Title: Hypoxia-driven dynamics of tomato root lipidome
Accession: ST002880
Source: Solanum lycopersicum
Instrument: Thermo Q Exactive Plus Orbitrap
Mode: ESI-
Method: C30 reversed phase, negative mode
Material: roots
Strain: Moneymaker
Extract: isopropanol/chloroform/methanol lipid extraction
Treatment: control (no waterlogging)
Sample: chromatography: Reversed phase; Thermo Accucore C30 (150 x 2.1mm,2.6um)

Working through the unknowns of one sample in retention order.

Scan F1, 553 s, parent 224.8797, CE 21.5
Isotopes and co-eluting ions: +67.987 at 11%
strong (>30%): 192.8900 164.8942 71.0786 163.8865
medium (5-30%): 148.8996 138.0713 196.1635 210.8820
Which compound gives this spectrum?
Reads as inorganic or metal-containing ion.

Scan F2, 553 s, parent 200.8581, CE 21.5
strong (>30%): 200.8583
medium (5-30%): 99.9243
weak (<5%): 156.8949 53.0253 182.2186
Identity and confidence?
Reads as inorganic or metal-containing ion.

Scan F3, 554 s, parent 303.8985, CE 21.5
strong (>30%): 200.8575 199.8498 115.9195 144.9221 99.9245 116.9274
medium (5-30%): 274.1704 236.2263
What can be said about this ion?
Reads as inorganic or metal-containing ion.

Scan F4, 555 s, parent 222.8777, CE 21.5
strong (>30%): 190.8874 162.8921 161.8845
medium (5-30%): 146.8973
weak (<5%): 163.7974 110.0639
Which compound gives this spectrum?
Reads as inorganic or metal-containing ion.

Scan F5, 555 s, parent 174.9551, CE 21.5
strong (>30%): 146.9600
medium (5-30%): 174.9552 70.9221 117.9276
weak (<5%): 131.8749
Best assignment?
Reads as inorganic or metal-containing ion.

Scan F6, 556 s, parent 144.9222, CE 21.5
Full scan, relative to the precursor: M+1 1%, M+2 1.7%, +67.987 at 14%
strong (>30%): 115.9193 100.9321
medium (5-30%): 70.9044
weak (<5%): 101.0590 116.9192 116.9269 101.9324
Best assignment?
Reads as inorganic or metal-containing ion.

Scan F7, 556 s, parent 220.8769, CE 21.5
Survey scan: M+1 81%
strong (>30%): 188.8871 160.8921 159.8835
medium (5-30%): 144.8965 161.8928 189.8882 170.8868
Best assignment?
Reads as inorganic or metal-containing ion.

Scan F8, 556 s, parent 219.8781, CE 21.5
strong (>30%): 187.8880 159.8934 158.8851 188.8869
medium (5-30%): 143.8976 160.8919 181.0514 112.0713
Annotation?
Reads as inorganic or metal-containing ion.

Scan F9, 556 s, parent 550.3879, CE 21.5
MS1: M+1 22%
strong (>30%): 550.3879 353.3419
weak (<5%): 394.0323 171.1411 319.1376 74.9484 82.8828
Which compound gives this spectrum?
Tentatively the lipid LPE 23:0 (C28H58NO7P, [M-H]-).
Fragment ions: 353.3419 C23H45O2-; 550.3879 C28H57NO7P- (precursor)

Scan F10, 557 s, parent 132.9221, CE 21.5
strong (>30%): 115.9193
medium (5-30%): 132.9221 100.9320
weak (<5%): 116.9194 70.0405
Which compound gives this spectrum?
Reads as inorganic or metal-containing ion. This scan alone may not settle the call.

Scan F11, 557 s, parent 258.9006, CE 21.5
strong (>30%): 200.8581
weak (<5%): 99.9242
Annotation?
Reads as inorganic or metal-containing ion. This scan alone may not settle the call.

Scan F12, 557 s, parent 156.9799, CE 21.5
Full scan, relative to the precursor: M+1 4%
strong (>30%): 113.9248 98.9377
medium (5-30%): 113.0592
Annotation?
Reads as inorganic or metal-containing ion.

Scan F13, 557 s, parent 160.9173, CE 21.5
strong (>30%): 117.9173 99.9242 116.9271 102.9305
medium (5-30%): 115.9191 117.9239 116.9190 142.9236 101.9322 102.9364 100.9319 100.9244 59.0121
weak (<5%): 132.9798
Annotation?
Reads as inorganic or metal-containing ion. The spectrum may be mixed.

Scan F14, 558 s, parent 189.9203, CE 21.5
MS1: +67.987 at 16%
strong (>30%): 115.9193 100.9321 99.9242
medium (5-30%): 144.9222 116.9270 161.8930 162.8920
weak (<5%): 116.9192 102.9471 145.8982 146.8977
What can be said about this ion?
Reads as inorganic or metal-containing ion.

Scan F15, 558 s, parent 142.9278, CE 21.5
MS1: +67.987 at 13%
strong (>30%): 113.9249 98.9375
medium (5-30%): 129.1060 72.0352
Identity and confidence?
Reads as inorganic or metal-containing ion.
